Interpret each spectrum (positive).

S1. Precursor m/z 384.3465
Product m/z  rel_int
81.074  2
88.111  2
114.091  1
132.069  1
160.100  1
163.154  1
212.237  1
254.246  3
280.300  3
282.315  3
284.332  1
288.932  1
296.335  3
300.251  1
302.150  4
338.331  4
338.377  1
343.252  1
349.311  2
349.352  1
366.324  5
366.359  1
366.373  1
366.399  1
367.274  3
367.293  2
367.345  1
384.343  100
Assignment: Mass differences fit H2O + NH3 to 349.311. Fragments with one fitting formula: 163.154 C6H19N4O+, 114.091 C6H12NO+, 88.111 C5H14N+. RT = 170 s

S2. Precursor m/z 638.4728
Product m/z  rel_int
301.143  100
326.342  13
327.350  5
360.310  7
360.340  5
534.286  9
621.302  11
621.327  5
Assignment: Ranked ion formulas (unconfirmed): C33H69NO8P+, score 0.40. RT = 273 s

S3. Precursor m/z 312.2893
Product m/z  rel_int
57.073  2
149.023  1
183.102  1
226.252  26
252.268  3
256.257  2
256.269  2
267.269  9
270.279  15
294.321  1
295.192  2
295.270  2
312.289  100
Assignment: Mass differences fit C2H2O to 270.279, CH3NO to 267.269, C2H4O2 to 252.268. Tentative composition C19H38NO2+. Estimated probability 0.75. RT = 210 s

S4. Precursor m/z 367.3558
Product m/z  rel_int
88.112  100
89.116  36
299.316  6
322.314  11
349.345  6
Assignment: Tentative composition C24H47O2+. RT = 211 s

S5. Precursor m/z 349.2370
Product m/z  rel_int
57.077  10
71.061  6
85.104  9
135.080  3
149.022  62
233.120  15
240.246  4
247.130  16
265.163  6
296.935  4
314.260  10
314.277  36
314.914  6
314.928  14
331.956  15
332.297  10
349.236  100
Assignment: Composition C21H33O4+; not identified further. This scan alone may not settle the call. RT = 167 s

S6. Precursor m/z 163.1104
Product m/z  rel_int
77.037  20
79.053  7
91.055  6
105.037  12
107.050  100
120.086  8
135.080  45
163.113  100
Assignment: Fragments with one fitting formula: 135.080 C9H11O+, 107.050 C7H7O+. RT = 197 s

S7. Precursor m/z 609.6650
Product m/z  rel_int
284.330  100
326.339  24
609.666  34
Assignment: Ranked ion formulas (unconfirmed): C40H85N2O+, score 0.32. RT = 247 s

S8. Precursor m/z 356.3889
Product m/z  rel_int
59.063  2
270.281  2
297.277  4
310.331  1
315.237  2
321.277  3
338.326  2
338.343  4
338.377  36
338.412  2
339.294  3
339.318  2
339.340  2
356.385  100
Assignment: Mass differences fit H2O to 338.377. Likely formula C23H49NO ([M+H]+, ion C23H50NO+). This scan alone may not settle the call. Estimated probability 0.86. RT = 162 s.
Chance of each structure for C23H49NO [M+H]+: 1-(icosylamino)propan-2-ol, CCCCCCCCCCCCCCCCCCCCNCC(C)O, p=15%; 1-aminotricosan-2-ol, CCCCCCCCCCCCCCCCCCCCCC(O)CN, p=9%; 18-(pentylamino)octadecan-7-ol, CCCCCCC(O)CCCCCCCCCCCNCCCCC, p=9%; none of these, p=67%

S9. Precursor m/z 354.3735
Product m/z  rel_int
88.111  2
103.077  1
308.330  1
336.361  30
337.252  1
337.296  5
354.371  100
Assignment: Tentative composition C23H48NO+. This scan alone may not settle the call. Estimated probability 0.74. RT = 185 s

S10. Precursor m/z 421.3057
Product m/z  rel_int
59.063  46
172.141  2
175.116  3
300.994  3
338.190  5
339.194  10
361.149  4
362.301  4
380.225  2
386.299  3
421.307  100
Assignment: Tentative composition C27H42NaO2+. This ion alone may not settle the call. RT = 190 s

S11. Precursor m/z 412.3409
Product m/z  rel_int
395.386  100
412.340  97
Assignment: Tentative composition C24H46NO4+. This ion alone may not settle the call. RT = 226 s

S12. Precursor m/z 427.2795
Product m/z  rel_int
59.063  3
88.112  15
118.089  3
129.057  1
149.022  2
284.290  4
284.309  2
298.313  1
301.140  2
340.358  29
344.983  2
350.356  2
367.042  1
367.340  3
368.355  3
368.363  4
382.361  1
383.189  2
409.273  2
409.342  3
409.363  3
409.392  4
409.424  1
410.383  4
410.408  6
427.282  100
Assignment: Tentative composition C25H40NaO4+. This ion alone may not settle the call. RT = 266 s

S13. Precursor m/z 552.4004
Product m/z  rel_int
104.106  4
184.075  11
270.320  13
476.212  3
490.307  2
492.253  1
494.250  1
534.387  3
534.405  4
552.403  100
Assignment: Composition C28H59NO7P+; not identified further. RT = 199 s

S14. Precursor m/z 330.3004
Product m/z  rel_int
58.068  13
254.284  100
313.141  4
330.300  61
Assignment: Tentative composition C19H40NO3+. Estimated probability 0.54. RT = 272 s

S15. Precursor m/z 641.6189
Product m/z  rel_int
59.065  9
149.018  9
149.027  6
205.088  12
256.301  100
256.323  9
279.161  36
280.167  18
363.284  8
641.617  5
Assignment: Ranked ion formulas (unconfirmed): C39H81N2O4+, score 0.56. RT = 186 s

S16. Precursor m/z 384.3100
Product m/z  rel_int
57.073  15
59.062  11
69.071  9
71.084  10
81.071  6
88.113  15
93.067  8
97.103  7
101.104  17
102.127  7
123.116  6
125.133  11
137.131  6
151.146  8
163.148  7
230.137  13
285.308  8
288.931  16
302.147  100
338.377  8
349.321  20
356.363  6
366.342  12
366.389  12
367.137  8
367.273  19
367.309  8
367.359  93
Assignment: Tentative composition C22H42NO4+. This scan alone may not settle the call. RT = 183 s

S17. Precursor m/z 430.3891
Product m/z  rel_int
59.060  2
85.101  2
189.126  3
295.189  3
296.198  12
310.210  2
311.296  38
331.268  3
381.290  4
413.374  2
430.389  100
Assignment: Tentative composition C25H52NO4+. This scan alone may not settle the call. RT = 163 s

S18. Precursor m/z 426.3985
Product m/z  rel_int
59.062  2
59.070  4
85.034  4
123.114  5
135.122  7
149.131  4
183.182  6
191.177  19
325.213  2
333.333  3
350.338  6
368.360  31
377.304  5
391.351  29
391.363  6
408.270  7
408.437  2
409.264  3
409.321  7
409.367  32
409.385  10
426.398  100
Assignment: Mass differences fit H2O + NH3 to 391.363. Fragments with one fitting formula: 149.131 C11H17+. RT = 160 s

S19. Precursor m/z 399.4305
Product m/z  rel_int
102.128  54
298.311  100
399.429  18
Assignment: Ranked ion formulas (unconfirmed): C25H55N2O+, score 0.60. If right, neutral C25H54N2O, [M+H]+. Assuming C25H55N2O+: peaks explained: 298.311 C19H40NO+, 102.128 C6H16N+. RT = 217 s

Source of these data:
Organism or sample type: Mus musculus
Study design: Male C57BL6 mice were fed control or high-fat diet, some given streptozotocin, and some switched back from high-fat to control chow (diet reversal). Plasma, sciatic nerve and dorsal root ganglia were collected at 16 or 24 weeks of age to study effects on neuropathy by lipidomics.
This injection: strain: C57BL/6; time: 16 weeks of age; treatment: high-fat diet; material: dorsal root ganglia
Data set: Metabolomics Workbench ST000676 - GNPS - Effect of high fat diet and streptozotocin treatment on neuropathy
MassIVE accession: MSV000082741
